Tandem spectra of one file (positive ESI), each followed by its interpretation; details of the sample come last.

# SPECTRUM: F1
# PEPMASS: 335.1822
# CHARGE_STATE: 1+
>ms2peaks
m/z: 281.1494 | I: 100 <C14H21N2O4+ (3 H2O lost)>
m/z: 122.0602 | I: 37 <C7H8NO+>
m/z: 126.0552 | I: 23 <C6H8NO2+>
m/z: 235.1446 | I: 21 <C13H19N2O2+>
m/z: 86.0967 | I: 20 <C5H12N+>
m/z: 282.1530 | I: 17
m/z: 168.0657 | I: 15 <C8H10NO3+>
m/z: 124.0759 | I: 15 <C7H10NO+>
m/z: 158.0815 | I: 15 <C7H12NO3+>
m/z: 132.1023 | I: 9 <C6H14NO2+>
$$$$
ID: Ion C14H27N2O7+, likely [M+H]+ of C14H26N2O7; structure open. Estimated probability 0.71. It comes off at 0.9 min.

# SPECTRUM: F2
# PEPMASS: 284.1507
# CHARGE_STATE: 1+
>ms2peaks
m/z: 266.1390 | I: 100 <C14H20NO4+ (H2O lost)>
m/z: 110.0715 | I: 58
m/z: 89.0599 | I: 52 <C4H9O2+>
m/z: 84.0811 | I: 28 <C5H10N+>
m/z: 105.0702 | I: 27 <C8H9+>
m/z: 86.0967 | I: 26 <C5H12N+>
m/z: 267.1429 | I: 26
m/z: 239.1509 | I: 24 <C13H21NO3+•>
m/z: 133.0862 | I: 22 <C6H13O3+>
m/z: 248.1298 | I: 22 <C14H18NO3+ (2 H2O lost)>
$$$$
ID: Ion C14H22NO5+, likely [M+H]+ of C14H21NO5; structure open. A better scan would help confirm this. Estimated probability 0.80. It comes off at 0.9 min.

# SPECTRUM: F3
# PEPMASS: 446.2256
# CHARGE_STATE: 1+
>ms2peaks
m/z: 140.0684 | I: 100 <C5H8N4O+•>
m/z: 86.0967 | I: 85 <C5H12N+>
m/z: 72.0812 | I: 37 <C4H10N+>
m/z: 91.0575 | I: 26
m/z: 70.0656 | I: 21 <C4H8N+>
m/z: 84.0811 | I: 19 <C5H10N+>
m/z: 84.0447 | I: 16 <C4H6NO+>
m/z: 143.1183 | I: 16 <C7H15N2O+>
m/z: 215.1396 | I: 15 <C10H19N2O3+>
m/z: 129.1026 | I: 14 <C6H13N2O+>
$$$$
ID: Tentative composition C18H32N5O8+. This ion alone may not settle the call. Estimated probability 0.81. It comes off at 0.9 min.

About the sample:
Organism: Mus musculus
MS platform: Q Exactive
Method: C18 UHPLC, Q Exactive, positive mode
Material: feces
Strain: C57BL/6N
Dataset: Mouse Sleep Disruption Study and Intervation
Keywords: Sleep Disruption
